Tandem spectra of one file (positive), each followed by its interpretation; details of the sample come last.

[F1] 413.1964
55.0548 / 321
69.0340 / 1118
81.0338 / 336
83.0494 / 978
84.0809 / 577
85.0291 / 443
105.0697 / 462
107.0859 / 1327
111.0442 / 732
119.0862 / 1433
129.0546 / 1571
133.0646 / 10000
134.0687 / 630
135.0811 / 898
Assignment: Best ion formula, uncertain: C24H29O6+.
Peak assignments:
  69.0340 = C4H5O+
  83.0494 = C5H7O+
  85.0291 = C4H5O2+
  105.0697 = C8H9+
  107.0859 = C8H11+
  111.0442 = C6H7O2+
  119.0862 = C9H11+
  129.0546 = C6H9O3+
  133.0646 = C9H9O+
  135.0811 = C9H11O+

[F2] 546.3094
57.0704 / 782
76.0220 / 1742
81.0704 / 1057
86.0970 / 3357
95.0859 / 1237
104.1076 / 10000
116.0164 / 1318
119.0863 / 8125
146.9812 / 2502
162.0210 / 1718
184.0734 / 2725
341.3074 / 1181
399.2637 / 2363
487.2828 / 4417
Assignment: Best ion formula, uncertain: C27H48NO8S+. The call may need more than this one scan.
Peak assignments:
  57.0704 = C4H9+
  81.0704 = C6H9+
  95.0859 = C7H11+
  119.0863 = C9H11+
  184.0734 = C9H12O4+•
  341.3074 = C21H41O3+
  399.2637 = C21H37NO6+•

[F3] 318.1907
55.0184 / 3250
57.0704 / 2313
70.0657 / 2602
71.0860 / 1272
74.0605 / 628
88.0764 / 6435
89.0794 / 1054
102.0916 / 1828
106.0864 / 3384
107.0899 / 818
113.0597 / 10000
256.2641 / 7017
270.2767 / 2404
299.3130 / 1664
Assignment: C15H28NO6+; most likely C15H27NO6 as [M+H]+. No structure assigned.
Peak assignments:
  55.0184 = C3H3O+
  57.0704 = C4H9+
  70.0657 = C4H8N+
  71.0860 = C5H11+
  74.0605 = C3H8NO+
  88.0764 = C4H10NO+
  102.0916 = C5H12NO+
  106.0864 = C4H12NO2+
  113.0597 = C6H9O2+

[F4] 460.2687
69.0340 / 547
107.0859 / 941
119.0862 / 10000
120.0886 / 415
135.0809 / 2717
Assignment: By mass alone: 135.0809 C9H11O+, 119.0862 C9H11+, 107.0859 C8H11+, 69.0340 C4H5O+. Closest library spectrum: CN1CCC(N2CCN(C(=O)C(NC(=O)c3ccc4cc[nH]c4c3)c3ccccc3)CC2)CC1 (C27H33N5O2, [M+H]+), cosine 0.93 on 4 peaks; too weak to name it.

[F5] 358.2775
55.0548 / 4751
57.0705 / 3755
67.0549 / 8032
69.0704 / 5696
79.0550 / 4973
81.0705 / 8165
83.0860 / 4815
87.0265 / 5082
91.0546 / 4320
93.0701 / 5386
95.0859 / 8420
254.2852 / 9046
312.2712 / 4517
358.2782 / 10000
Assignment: C20H40NO2S+; most likely C20H39NO2S as [M+H]+. No structure assigned. Likely class: Carboxylic acids and derivatives.
Peak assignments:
  55.0548 = C4H7+
  57.0705 = C4H9+
  67.0549 = C5H7+
  69.0704 = C5H9+
  79.0550 = C6H7+
  81.0705 = C6H9+
  83.0860 = C6H11+
  87.0265 = C4H7S+
  91.0546 = C7H7+
  93.0701 = C7H9+
  95.0859 = C7H11+
  254.2852 = C17H36N+
  358.2782 = C20H40NO2S+ (precursor)
Possible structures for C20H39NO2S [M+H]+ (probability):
  CCCCCCCCCCCCCCCCC1NC(C(=O)O)CS1 (in silico): 0.23
  not listed: 0.77

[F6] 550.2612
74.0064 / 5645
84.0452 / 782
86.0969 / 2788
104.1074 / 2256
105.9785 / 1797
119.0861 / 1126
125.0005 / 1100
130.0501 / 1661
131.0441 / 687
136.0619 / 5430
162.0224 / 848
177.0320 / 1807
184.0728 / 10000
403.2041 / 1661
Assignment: By mass alone: 136.0619 C5H6N5+, 130.0501 C5H8NO3+, 119.0861 C9H11+, 104.1074 C5H14NO+, 86.0969 C5H12N+, 84.0452 C4H6NO+.

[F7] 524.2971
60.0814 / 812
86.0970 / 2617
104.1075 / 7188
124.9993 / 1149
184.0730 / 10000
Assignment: Tentatively the lipid PC 16:1;O (C24H46NO9P, [M+H]+).
Peak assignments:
  60.0814 = C3H10N+
  86.0970 = C5H12N+
  104.1075 = C5H14NO+
  184.0730 = C9H12O4+•

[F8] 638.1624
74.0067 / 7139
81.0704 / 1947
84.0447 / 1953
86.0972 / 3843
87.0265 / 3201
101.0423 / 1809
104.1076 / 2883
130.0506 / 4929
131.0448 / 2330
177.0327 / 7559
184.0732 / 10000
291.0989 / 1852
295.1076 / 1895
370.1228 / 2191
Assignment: By mass alone: 130.0506 C5H8NO3+, 104.1076 C5H14NO+, 86.0972 C5H12N+, 84.0447 C4H6NO+, 81.0704 C6H9+.

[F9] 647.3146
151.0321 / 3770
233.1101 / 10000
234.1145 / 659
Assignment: Tentative formulas, best first: C40H44ClN4O2+, score 0.13.

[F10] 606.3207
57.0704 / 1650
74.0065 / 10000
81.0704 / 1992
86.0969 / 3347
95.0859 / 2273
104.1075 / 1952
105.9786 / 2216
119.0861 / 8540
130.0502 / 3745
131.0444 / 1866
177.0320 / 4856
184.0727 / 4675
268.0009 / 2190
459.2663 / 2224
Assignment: By mass alone: 130.0502 C5H8NO3+, 119.0861 C9H11+, 104.1075 C5H14NO+, 95.0859 C7H11+, 86.0969 C5H12N+, 81.0704 C6H9+, 57.0704 C4H9+.

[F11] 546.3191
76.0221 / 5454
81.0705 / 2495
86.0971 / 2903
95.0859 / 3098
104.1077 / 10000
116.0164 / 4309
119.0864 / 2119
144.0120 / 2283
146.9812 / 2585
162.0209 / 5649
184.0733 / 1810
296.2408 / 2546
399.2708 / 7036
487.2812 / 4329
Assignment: Best ion formula, uncertain: C27H49NO8P+. The call may need more than this one scan.
Peak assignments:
  81.0705 = C6H9+
  86.0971 = C5H12N+
  95.0859 = C7H11+
  104.1077 = C5H14NO+
  119.0864 = C9H11+
  184.0733 = C5H15NO4P+
Possible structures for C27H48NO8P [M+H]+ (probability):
  CCCCCc1oc(C=CCCCCCCCCC(=O)OC(CO)COP(=O)(O)OCCN)c(C)c1C (in silico): 0.05
  not listed: 0.95

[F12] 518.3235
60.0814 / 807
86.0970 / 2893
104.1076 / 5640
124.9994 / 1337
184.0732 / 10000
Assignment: Best ion formula, uncertain: C24H50NNaO7P+. Likely class: Glycerophospholipids. This ion alone may not settle the call.
Peak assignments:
  60.0814 = C3H10N+
  86.0970 = C5H12N+
  104.1076 = C5H14NO+

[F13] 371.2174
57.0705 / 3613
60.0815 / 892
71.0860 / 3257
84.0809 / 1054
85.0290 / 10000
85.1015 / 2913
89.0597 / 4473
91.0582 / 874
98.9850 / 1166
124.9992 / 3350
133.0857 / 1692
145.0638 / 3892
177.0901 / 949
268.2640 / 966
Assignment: By mass alone: 89.0597 C4H9O2+, 85.1015 C6H13+, 85.0290 C4H5O2+, 84.0809 C5H10N+, 71.0860 C5H11+, 60.0815 C3H10N+, 57.0705 C4H9+.

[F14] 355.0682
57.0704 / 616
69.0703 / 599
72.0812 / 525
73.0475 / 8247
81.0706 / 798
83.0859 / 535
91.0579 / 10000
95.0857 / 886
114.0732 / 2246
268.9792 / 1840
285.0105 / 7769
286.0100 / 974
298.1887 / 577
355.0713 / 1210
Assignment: Reads as siloxane background ion.

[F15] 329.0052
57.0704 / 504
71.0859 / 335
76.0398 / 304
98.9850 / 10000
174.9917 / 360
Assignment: Best ion formula, uncertain: C9H19Cl3O4P+. What was isolated is the M+2 isotope of that ion.

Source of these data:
Study organism: Rattus norvegicus
Acquired on: Thermo Q Exactive HF-X Orbitrap
Method: positive ion mode, reversed phase HSS T3
Sample: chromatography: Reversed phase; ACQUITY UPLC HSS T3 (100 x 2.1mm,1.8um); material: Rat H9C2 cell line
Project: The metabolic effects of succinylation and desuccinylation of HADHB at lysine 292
